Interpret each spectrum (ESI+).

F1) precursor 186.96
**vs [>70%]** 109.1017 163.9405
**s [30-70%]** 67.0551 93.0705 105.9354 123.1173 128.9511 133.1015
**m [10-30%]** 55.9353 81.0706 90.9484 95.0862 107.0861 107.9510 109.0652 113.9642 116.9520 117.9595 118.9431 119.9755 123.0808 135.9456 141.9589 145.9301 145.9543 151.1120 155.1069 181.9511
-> Likely inorganic or metal-containing ion. This scan alone may not settle the call. Retention 0.1 min.

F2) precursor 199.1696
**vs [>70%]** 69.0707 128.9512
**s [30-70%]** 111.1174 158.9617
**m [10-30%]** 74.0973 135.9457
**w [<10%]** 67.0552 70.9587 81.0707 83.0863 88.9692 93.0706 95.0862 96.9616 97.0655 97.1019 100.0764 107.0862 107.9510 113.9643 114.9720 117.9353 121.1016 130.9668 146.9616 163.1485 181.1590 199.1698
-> By mass alone: 111.1174 C8H15+, 95.0862 C7H11+. No formula scored well. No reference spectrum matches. Retention 0.1 min.

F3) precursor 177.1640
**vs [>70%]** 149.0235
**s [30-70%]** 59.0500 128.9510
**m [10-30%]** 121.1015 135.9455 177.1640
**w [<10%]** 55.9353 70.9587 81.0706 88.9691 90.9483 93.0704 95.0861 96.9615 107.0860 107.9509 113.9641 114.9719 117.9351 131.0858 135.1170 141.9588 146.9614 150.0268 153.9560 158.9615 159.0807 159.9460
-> By mass alone: 121.1015 C9H13+, 107.0860 C8H11+, 95.0861 C7H11+. No formula scored well. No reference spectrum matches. Retention 0.1 min.

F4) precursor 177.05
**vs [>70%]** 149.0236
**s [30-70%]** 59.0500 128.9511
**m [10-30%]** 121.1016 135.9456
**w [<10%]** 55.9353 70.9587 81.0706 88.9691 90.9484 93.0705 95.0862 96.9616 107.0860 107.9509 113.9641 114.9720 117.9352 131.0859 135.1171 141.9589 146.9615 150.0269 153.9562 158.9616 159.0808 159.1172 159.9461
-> No formula scored well. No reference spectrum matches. Retention 0.1 min.

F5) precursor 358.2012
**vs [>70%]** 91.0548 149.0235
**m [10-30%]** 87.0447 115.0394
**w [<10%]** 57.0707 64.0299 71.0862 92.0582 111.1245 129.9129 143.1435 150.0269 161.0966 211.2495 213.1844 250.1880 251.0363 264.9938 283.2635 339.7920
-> By mass alone: 115.0394 C5H7O3+, 91.0548 C7H7+, 87.0447 C4H7O2+. No formula scored well. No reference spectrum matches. Retention 0.1 min.

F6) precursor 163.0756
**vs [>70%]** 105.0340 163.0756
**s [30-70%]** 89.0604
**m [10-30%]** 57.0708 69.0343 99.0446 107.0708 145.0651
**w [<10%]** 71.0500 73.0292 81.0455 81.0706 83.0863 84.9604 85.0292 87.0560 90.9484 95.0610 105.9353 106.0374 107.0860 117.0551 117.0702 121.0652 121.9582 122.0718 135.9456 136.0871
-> By mass alone: 122.0718 C6H8N3+, 121.0652 C8H9O+, 117.0702 C9H9+. No formula scored well. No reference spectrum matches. Retention 0.1 min.

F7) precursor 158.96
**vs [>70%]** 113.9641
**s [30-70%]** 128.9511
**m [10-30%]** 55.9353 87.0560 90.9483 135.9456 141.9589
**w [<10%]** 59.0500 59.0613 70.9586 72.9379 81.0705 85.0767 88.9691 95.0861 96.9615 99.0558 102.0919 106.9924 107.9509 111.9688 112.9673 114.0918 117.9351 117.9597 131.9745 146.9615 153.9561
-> No formula scored well. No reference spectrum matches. Retention 0.1 min.

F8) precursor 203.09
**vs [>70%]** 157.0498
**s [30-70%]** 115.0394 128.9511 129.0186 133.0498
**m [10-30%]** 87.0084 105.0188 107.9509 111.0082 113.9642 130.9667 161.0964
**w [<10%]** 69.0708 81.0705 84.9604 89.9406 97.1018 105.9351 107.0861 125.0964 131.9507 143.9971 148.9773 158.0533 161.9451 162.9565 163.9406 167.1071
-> By mass alone: 157.0498 C7H9O4+, 133.0498 C5H9O4+, 129.0186 C5H5O4+, 125.0964 C8H13O+, 115.0394 C5H7O3+, 105.0188 C3H5O4+. No formula scored well. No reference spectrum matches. Retention 0.1 min.

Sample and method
Organism: Aspergillus terreus
Instrument: Q Exactive
Title: FAC-MS A terreus
Repository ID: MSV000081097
